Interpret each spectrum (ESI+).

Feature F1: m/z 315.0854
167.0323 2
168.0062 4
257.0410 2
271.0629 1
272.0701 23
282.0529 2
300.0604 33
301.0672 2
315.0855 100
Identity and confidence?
Ion formula probably C17H15O6+. This scan alone may not settle the call. Confidence 0.78. RT = 285 s.
Peaks: 315.0855 = C17H15O6+ precursor; 300.0604 = C16H12O6+•; 167.0323 = C8H7O4+

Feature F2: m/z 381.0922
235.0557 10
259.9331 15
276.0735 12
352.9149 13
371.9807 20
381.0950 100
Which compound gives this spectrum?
Ion formula probably C19H18NaO7+. This ion alone may not settle the call. RT = 293 s

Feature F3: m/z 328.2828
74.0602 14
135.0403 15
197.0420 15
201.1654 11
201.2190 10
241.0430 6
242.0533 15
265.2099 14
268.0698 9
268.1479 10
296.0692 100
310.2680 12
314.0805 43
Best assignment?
Ion formula probably C19H38NO3+. This scan alone may not settle the call. Much of the strong signal is not assigned to this ion. RT = 316 s

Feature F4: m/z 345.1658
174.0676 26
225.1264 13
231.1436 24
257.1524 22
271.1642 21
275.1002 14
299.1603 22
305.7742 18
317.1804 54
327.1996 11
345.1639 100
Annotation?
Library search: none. No formula scored well. Losses from the precursor: CH2O2 to 299.1603, C2H2O3 to 271.1642. RT = 317 s

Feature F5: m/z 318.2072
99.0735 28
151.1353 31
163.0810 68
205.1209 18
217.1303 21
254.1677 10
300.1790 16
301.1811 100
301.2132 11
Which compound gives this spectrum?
Ion formula probably C19H28NO3+. Confidence 0.82. RT = 320 s.
Peaks: 301.1811 = C19H25O3+ (loss of NH3); 205.1209 = C13H17O2+

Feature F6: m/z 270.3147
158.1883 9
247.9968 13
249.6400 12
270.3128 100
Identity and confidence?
Composition C18H40N+; not identified further. This scan alone may not settle the call. RT = 322 s

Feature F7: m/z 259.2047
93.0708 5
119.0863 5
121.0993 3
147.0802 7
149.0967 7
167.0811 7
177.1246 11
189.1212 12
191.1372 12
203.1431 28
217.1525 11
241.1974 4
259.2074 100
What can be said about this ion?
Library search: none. No formula scored well. Losses from the precursor: C4H8 to 203.1431. By mass alone: 149.0967 C10H13O+, 119.0863 C9H11+. RT = 337 s

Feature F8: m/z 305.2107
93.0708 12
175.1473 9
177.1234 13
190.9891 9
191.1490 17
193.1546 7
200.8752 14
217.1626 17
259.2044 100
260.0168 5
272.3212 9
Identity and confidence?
Ion formula probably C19H29O3+. Confidence 0.87. RT = 338 s.
Peaks: 259.2044 = C18H27O+ (loss of CH2O2); 175.1473 = C13H19+
Ranked candidates for C19H28O3 [M+H]+: COc1ccc(CC(C)(C)C)cc1C1(C(=O)O)CCCCC1 6%; 15-norlabda-8(20),12E-diene-14-carboxaldehyde-19-oic acid, C=C1CCC2C(C)(C(=O)O)CCCC2(C)C1CC=C(C)C=O 4%; none of these 90%

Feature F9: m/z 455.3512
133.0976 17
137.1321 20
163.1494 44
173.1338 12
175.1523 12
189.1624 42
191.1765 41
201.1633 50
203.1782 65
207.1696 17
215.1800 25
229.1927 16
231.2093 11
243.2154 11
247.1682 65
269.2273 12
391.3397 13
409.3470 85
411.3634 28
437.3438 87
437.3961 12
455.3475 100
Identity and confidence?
Composition C30H47O3+; not identified further. Class: Prenol lipids. Confidence 1.00. RT = 339 s.
Peaks: 455.3475 = C30H47O3+ precursor; 411.3634 = C29H47O+ (loss of CO2); 409.3470 = C29H45O+ (loss of CH2O2); 269.2273 = C20H29+; 247.1682 = C16H23O2+; 231.2093 = C17H27+; 229.1927 = C17H25+; 215.1800 = C16H23+; 203.1782 = C15H23+; 201.1633 = C15H21+; 189.1624 = C14H21+; 137.1321 = C10H17+
Ranked candidates: Echinocystic acid, CC1(C)CCC2(C(=O)O)C(O)CC3(C)C(=CCC4C5(C)CCC(O)C(C)(C)C5CCC43C)C2C1 as [M+H-H2O]+ 11%; Abruslactone A, CC12CC(OC1=O)C1(C)CCC3(C)C(=CCC4C5(C)CCC(O)C(C)(C)C5CCC43C)C1C2 as [M+H]+ 6%; 3-Hydroxy-11-ursen-28,13-olide, CC1CCC23CCC4(C)C5(C)CCC6C(C)(C)C(O)CCC6(C)C5C=CC4(OC2=O)C3C1C as [M+H]+ 5%; CC1(C)CC2C3=CCC4C5(C)CCC(O)C(C)(C)C5CCC4(C)C3(C)CCC2(C(=O)O)CC1O as [M+H-H2O]+ 5%; none of these 73%

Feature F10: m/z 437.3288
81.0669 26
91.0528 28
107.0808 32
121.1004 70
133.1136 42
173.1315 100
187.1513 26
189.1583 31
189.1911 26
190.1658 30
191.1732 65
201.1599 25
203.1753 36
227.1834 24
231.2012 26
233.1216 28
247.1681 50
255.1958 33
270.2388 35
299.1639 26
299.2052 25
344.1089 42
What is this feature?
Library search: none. No formula scored well. By mass alone: 121.1004 C9H13+, 107.0808 C3H11N2O2+. RT = 342 s

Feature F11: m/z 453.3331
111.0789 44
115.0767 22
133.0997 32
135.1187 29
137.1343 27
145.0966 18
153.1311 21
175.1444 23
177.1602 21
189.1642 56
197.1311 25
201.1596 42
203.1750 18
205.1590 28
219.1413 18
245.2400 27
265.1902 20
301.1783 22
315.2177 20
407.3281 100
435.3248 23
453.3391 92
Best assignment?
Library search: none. Ranked ion formulas (unconfirmed): C25H45N2O5+, score 0.82. The first would be C25H44N2O5 as [M+H]+. If C25H45N2O5+: fragment formulas: 407.3281 C24H43N2O3+, 315.2177 C17H31O5+, 265.1902 C15H25N2O2+, 205.1590 C14H21O+, 203.1750 C10H23N2O2+, 201.1596 C10H21N2O2+, 197.1311 C15H17+, 189.1642 C14H21+, 177.1602 C8H21N2O2+, 175.1444 C8H19N2O2+, 145.0966 C6H13N2O2+, 133.0997 C10H13+, 111.0789 C7H11O+. Losses from the precursor: CH2O2 to 407.3281. RT = 347 s

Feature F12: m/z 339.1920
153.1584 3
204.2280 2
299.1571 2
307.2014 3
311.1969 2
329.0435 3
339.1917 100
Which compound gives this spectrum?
Ion formula probably C20H28NaO3+. This ion alone may not settle the call. RT = 354 s

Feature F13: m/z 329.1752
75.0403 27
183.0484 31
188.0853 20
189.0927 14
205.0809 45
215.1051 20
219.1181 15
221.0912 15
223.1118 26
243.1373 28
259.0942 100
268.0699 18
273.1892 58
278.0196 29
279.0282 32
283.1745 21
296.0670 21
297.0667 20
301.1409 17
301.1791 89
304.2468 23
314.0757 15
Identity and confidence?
Composition C20H25O4+; not identified further. RT = 355 s

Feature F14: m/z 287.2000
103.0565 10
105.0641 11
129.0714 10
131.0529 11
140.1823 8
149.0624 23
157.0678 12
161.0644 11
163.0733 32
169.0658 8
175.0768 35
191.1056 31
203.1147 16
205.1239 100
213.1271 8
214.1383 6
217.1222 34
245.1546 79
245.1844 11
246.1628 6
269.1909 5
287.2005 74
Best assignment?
Composition C19H27O2+; not identified further. May be an in-source fragment. RT = 356 s

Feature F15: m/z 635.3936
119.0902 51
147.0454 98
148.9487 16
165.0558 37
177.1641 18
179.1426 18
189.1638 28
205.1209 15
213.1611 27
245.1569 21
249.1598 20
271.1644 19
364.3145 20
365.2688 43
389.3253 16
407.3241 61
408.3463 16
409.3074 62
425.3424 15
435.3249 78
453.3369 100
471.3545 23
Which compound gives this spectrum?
Composition C39H55O7+; not identified further. RT = 362 s

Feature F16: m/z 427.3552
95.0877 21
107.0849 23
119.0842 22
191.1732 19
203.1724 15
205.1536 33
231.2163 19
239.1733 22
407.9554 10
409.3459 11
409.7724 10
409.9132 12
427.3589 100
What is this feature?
Composition C29H47O2+; not identified further. May be an in-source fragment. RT = 363 s

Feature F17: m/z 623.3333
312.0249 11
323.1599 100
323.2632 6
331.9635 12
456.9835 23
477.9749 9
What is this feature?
Ion formula probably C38H48NaO6+. This ion alone may not settle the call. Confidence 0.76. RT = 366 s.
Peaks: 323.1599 = C19H24NaO3+

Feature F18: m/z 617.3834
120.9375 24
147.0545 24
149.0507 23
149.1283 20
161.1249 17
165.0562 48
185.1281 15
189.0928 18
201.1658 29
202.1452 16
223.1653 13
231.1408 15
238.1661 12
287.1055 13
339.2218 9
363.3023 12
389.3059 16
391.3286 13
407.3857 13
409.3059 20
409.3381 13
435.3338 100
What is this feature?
Ion formula probably C39H53O6+. This scan alone may not settle the call. Much of the strong signal is not assigned to this ion. RT = 393 s

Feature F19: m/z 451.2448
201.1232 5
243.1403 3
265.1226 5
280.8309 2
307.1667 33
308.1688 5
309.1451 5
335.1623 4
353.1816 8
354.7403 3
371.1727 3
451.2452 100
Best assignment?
Ion formula probably C26H36NaO5+. This ion alone may not settle the call. Confidence 0.69. RT = 403 s.
Peaks: 451.2452 = C26H36NaO5+ precursor; 335.1623 = C20H24NaO3+; 265.1226 = C18H17O2+; 201.1232 = C12H18NaO+

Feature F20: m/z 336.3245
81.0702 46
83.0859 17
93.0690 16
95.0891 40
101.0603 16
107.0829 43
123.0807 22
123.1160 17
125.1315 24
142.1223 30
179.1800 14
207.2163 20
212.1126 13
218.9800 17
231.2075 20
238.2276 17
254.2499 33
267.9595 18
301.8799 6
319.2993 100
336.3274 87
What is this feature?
A weak lead: FA 22:2 amide, C22H41NO, [M+H]+. This scan alone may not settle the call. Confidence 0.60. RT = 405 s.
Peaks: 336.3274 = C22H42NO+ precursor; 319.2993 = C22H39O+ (loss of NH3); 179.1800 = C13H23+; 142.1223 = C8H16NO+; 125.1315 = C9H17+; 123.1160 = C9H15+; 123.0807 = C8H11O+; 93.0690 = C7H9+; 83.0859 = C6H11+; 81.0702 = C6H9+

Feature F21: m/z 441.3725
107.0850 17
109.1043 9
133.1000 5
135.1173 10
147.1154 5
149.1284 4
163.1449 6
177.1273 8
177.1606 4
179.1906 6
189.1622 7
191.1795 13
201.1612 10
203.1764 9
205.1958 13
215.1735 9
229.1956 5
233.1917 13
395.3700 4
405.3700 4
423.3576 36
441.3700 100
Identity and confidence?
Ion C30H49O2+, likely [M+H]+ of C30H48O2; structure open. Class: Prenol lipids. Confidence 0.82. RT = 407 s.
Peaks: 441.3700 = C30H49O2+ precursor; 423.3576 = C30H47O+ (loss of H2O); 229.1956 = C17H25+; 205.1958 = C15H25+; 191.1795 = C14H23+; 189.1622 = C14H21+; 177.1273 = C12H17O+; 147.1154 = C11H15+; 135.1173 = C10H15+; 133.1000 = C10H13+; 107.0850 = C8H11+
Ranked candidates for C30H48O2 [M+H]+: Betulinaldehyde, C=C(C)C1CCC2(C=O)CCC3(C)C(CCC4C5(C)CCC(O)C(C)(C)C5CCC43C)C12 24%; Oleanolic aldehyde, CC1(C)CCC2(C=O)CCC3(C)C(=CCC4C5(C)CCC(O)C(C)(C)C5CCC43C)C2C1 9%; Soyaspongenol C, CC1(C)C=CC2(C)CCC3(C)C(=CCC4C5(C)CCC(O)C(C)(CO)C5CCC43C)C2C1 9%; ursolic aldehyde, CC1CCC2(C=O)CCC3(C)C(=CCC4C5(C)CCC(O)C(C)(C)C5CCC43C)C2C1C 5%; none of these 53%

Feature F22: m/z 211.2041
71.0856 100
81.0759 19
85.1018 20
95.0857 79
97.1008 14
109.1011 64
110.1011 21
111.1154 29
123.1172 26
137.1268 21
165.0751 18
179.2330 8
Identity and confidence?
Composition C14H27O+; not identified further. This scan alone may not settle the call. Confidence 0.93. RT = 414 s.
Peaks: 123.1172 = C9H15+ (loss of C5H12O); 111.1154 = C8H15+; 109.1011 = C8H13+; 97.1008 = C7H13+; 95.0857 = C7H11+; 85.1018 = C6H13+; 71.0856 = C5H11+

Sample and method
Sample origin: Rosmarinus officinalis
Acquired on: Maxis II qTOF
Sample metadata: method: Maxis II qTOF; material: stem; setting: plant zone 1
Dataset: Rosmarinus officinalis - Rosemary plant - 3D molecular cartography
Tags: Rosmary, 3d molecular cartography
MassIVE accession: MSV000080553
